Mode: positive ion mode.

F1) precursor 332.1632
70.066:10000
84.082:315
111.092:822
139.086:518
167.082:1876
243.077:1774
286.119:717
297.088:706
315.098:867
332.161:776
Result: Fragments with one fitting formula: 70.066 C4H8N+. No formula scored well. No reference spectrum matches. RT = 8.9 min

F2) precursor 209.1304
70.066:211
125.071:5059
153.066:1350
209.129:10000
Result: No formula scored well. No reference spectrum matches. RT = 9.1 min

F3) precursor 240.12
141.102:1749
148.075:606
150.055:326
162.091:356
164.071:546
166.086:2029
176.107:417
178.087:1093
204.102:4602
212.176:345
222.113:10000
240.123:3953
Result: No formula scored well. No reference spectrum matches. RT = 8.6 min

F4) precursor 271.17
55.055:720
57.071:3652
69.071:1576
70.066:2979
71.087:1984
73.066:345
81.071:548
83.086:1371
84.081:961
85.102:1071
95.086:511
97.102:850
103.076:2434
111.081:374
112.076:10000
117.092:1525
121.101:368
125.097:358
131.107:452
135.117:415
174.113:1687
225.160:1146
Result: Fragments with one fitting formula: 97.102 C7H13+, 95.086 C7H11+, 85.102 C6H13+, 84.081 C5H10N+, 83.086 C6H11+, 81.071 C6H9+, 71.087 C5H11+, 70.066 C4H8N+, 69.071 C5H9+, 57.071 C4H9+, 55.055 C4H7+. No formula scored well. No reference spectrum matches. RT = 9.0 min

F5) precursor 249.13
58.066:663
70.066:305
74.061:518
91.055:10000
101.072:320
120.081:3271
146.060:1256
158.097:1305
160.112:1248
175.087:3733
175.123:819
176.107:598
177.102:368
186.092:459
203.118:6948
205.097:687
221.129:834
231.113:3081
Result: Fragments with one fitting formula: 91.055 C7H7+, 74.061 C3H8NO+, 58.066 C3H8N+. No formula scored well. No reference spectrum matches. RT = 9.1 min

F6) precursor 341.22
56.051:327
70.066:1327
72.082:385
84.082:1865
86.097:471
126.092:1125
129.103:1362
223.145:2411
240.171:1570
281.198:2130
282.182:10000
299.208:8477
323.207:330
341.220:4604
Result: Fragments with one fitting formula: 84.082 C5H10N+, 70.066 C4H8N+. No formula scored well. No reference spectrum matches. RT = 8.7 min

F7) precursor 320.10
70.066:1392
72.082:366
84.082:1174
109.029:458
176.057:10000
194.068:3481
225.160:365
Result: Fragments with one fitting formula: 84.082 C5H10N+, 70.066 C4H8N+. No formula scored well. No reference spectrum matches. RT = 8.6 min

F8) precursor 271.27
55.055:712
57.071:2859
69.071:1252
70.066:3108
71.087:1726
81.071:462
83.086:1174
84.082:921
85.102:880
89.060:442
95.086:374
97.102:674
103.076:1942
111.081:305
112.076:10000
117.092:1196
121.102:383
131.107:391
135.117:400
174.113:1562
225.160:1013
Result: Fragments with one fitting formula: 71.087 C5H11+, 70.066 C4H8N+, 69.071 C5H9+, 57.071 C4H9+, 55.055 C4H7+. No formula scored well. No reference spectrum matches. RT = 9.0 min

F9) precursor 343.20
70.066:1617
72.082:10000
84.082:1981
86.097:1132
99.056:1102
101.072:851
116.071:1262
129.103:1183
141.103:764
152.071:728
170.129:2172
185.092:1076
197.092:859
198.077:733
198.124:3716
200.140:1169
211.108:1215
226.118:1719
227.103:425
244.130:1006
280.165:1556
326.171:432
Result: Fragments with one fitting formula: 116.071 C5H10NO2+, 101.072 C4H9N2O+, 99.056 C4H7N2O+, 86.097 C5H12N+, 84.082 C5H10N+, 72.082 C4H10N+, 70.066 C4H8N+. No formula scored well. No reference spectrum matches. RT = 8.7 min

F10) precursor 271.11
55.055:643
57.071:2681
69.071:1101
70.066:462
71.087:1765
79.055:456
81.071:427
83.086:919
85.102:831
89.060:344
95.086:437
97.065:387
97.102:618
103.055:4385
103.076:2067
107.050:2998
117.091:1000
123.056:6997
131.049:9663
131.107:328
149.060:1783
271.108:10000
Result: Fragments with one fitting formula: 97.102 C7H13+, 85.102 C6H13+, 83.086 C6H11+, 71.087 C5H11+, 69.071 C5H9+, 57.071 C4H9+, 55.055 C4H7+. No formula scored well. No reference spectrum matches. RT = 8.7 min

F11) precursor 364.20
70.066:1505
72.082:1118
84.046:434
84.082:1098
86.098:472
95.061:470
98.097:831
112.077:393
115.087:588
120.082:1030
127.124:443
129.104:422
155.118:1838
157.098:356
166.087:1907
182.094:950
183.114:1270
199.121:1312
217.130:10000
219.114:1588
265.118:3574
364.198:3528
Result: Fragments with one fitting formula: 115.087 C5H11N2O+, 98.097 C6H12N+, 84.082 C5H10N+, 72.082 C4H10N+, 70.066 C4H8N+. No formula scored well. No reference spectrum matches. RT = 8.8 min

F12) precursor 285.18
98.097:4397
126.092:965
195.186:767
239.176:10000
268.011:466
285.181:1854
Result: Fragments with one fitting formula: 98.097 C6H12N+. No formula scored well. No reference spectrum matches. RT = 9.1 min

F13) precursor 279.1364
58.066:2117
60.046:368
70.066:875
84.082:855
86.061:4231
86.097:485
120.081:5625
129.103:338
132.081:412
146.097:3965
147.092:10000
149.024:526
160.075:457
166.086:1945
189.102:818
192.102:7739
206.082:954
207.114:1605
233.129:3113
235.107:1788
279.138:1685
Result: Fragments with one fitting formula: 86.061 C4H8NO+, 84.082 C5H10N+, 70.066 C4H8N+, 58.066 C3H8N+. No formula scored well. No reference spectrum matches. RT = 8.8 min

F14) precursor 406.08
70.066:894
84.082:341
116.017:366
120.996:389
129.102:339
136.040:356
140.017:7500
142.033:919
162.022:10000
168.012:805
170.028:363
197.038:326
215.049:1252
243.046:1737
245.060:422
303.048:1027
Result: Fragments with one fitting formula: 70.066 C4H8N+. No formula scored well. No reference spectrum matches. RT = 8.7 min

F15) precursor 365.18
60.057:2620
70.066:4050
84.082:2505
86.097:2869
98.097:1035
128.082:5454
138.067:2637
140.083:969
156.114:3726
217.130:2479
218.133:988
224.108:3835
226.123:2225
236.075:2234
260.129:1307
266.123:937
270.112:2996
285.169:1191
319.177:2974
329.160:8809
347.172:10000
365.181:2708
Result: Fragments with one fitting formula: 98.097 C6H12N+, 86.097 C5H12N+, 84.082 C5H10N+, 70.066 C4H8N+. No formula scored well. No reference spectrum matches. RT = 8.8 min

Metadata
Source: Streptomyces coelicolor
Mass spectrometer: Diones UltiMate 3000
Preparation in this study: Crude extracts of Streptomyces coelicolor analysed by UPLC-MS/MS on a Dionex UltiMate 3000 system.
Data set: Streptomyces data August 2019
